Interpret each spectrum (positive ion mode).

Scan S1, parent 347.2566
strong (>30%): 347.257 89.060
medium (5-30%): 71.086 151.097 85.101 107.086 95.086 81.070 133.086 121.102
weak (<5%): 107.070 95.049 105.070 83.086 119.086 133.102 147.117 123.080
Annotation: Ion formula probably C22H35O3+. A better scan would help confirm this. RT = 843 s.
Fragment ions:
- 71.086 C5H11+
- 81.070 C6H9+
- 83.086 C6H11+
- 85.101 C6H13+
- 95.049 C6H7O+
- 95.086 C7H11+
- 105.070 C8H9+
- 107.070 C4H11O3+
- 107.086 C8H11+
- 119.086 C9H11+
- 121.102 C9H13+
- 123.080 C8H11O+
- 133.102 C10H13+
- 147.117 C11H15+
- 347.257 C22H35O3+ precursor
Ranked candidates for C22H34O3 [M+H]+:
- 0.12 CCCC=Cc1oc(C=CCCCCCCCCC(=O)O)c(C)c1C (in silico)
- 0.88 none of these

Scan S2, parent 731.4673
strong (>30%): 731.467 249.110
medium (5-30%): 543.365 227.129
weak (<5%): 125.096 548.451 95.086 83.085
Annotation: Small ions: 125.096 C8H13O+, 95.086 C7H11+, 83.085 C6H11+. RT = 909 s

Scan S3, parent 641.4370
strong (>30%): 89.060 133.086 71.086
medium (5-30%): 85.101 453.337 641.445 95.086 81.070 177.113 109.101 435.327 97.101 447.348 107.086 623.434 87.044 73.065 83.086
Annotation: Small ions: 133.086 C6H13O3+, 109.101 C8H13+, 107.086 C8H11+, 97.101 C7H13+, 95.086 C7H11+, 89.060 C4H9O2+, 87.044 C4H7O2+, 85.101 C6H13+, 83.086 C6H11+, 81.070 C6H9+, 73.065 C4H9O+, 71.086 C5H11+. Commonly read as 133.086 (polyethylene glycol unit), 89.060 (polyethylene glycol unit), though other structures fit. RT = 812 s

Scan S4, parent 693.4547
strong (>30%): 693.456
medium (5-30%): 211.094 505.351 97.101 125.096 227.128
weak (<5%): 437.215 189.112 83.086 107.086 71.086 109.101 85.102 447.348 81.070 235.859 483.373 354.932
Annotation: Ion formula probably C37H66NaO10+. RT = 927 s.
Fragment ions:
- 71.086 C5H11+
- 81.070 C6H9+
- 83.086 C6H11+
- 85.102 C6H13+
- 97.101 C7H13+
- 107.086 C8H11+
- 109.101 C8H13+
- 125.096 C8H13O+
- 189.112 C9H17O4+
- 211.094 C9H16NaO4+
- 227.128 C12H19O4+
- 437.215 C21H34NaO8+
- 447.348 C28H47O4+
- 505.351 C28H50NaO6+
- 693.456 C37H66NaO10+ precursor

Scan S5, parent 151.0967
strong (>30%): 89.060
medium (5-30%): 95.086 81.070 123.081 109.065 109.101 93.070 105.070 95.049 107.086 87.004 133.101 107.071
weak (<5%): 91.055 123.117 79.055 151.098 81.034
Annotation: Likely Triethylene glycol, OCCOCCOCCO (C6H14O4, [M+H]+). RT = 815 s.
Fragment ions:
- 89.060 C4H9O2+ (piece *CCOCCO)
- 107.071 C4H11O3+ loss of C2H4O
- 151.098 C6H15O4+ precursor
Ranked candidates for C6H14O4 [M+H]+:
- 0.79 Triethylene glycol, OCCOCCOCCO
- 0.21 none of these

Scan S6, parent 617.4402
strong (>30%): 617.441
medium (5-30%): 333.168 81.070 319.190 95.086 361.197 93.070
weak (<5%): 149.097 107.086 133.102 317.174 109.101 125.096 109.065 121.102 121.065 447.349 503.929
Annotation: Ion formula probably C37H61O7+. Another ion of the same compound would help confirm this. RT = 851 s.
Fragment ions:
- 81.070 C6H9+
- 93.070 C7H9+
- 95.086 C7H11+
- 107.086 C8H11+
- 109.065 C7H9O+
- 109.101 C8H13+
- 121.065 C8H9O+
- 121.102 C9H13+
- 125.096 C8H13O+
- 133.102 C10H13+
- 149.097 C10H13O+
- 319.190 C19H27O4+
- 447.349 C28H47O4+
- 617.441 C37H61O7+ precursor

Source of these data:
Species: Solanum lycopersicum
MS platform: Q Exactive
Study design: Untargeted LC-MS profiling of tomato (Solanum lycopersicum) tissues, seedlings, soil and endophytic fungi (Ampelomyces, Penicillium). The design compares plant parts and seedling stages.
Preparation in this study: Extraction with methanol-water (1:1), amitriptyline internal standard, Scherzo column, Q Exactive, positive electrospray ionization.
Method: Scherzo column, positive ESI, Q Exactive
Material: Mesocarp
Extract: methanol-water (1:1)
Title: Tomato Endophyte Positive Mode
Repository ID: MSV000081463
